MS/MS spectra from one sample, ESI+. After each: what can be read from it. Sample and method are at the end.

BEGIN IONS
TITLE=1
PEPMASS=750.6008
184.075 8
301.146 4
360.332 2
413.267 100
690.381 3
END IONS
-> Formula candidates: C48H80NO5+ 0.51. Assuming C48H80NO5+: peaks explained: 413.267 C26H37O4+, 184.075 C12H10NO+. tR 4.5 min.

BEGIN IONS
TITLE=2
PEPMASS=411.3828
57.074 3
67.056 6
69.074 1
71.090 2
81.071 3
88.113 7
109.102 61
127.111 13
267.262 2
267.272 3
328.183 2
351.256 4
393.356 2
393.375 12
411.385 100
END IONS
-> Best ion formula, uncertain: C26H51O3+. A better scan would help confirm this. tR 4.5 min.
Peak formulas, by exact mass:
- 81.071 = C6H9+
- 109.102 = C8H13+
- 393.375 = C26H49O2+
- 411.385 = C26H51O3+ (precursor)

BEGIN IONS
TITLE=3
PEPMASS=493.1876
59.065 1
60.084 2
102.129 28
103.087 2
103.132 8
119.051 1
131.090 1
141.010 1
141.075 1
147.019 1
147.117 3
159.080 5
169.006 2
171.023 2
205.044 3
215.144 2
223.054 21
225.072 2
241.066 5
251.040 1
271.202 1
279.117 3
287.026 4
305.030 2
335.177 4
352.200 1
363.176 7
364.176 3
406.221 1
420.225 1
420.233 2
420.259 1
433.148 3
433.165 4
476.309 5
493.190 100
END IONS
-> By mass alone: 147.117 C11H15+, 103.087 C4H11N2O+. tR 4.6 min.

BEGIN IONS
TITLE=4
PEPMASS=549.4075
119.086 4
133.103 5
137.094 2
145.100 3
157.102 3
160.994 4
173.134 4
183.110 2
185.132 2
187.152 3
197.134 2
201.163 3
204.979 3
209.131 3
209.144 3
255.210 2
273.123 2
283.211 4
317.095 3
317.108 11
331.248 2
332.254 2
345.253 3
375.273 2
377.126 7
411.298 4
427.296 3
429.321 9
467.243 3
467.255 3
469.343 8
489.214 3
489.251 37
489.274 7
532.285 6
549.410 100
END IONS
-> By mass alone: 157.102 C12H13+, 119.086 C9H11+. tR 4.6 min.

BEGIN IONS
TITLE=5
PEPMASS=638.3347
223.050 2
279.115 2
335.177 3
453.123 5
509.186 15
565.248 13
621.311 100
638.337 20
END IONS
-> Best ion formula, uncertain: C33H54NO7P2+. tR 4.6 min.
Chance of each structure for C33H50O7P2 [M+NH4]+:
- 39% CC(C)(C)c1ccc(OP2OCC3(CO2)COP(=O)(Oc2ccc(C(C)(C)C)cc2C(C)(C)C)OC3)c(C(C)(C)C)c1
- 61% other
Peak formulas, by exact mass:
- 453.123 = C21H27O7P2+
- 509.186 = C25H35O7P2+
- 565.248 = C29H43O7P2+
- 621.311 = C33H51O7P2+
- 638.337 = C33H54NO7P2+ (precursor)

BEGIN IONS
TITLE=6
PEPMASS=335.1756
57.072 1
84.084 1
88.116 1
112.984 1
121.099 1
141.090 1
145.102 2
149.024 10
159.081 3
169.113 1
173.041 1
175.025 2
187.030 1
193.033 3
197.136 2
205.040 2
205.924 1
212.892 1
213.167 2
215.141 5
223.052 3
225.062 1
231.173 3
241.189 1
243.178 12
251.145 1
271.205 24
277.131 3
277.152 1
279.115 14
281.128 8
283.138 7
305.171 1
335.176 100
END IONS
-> Best ion formula, uncertain: C19H28O3P+. Possibly formed in the source. tR 4.6 min.

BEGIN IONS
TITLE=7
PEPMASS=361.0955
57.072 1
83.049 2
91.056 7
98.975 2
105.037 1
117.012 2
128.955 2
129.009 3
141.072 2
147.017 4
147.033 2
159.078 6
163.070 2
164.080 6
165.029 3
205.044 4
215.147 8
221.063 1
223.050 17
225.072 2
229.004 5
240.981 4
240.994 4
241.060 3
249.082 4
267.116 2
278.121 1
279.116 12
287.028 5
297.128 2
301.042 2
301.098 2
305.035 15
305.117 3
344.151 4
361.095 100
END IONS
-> Best ion formula, uncertain: C15H23O6P2+. Possibly formed in the source. tR 4.6 min.

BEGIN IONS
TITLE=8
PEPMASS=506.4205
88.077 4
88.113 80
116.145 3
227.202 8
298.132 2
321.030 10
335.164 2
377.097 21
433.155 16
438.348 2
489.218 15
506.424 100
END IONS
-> By mass alone: 88.113 C5H14N+. Formula candidates: C31H56NO4+ 0.18. tR 4.6 min.

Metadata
Organism: Homo sapiens
Run details: clinical group: healthy control; material: plasma; method: reversed-phase LC-MS, positive mode, QTOF; treatment: rest
Data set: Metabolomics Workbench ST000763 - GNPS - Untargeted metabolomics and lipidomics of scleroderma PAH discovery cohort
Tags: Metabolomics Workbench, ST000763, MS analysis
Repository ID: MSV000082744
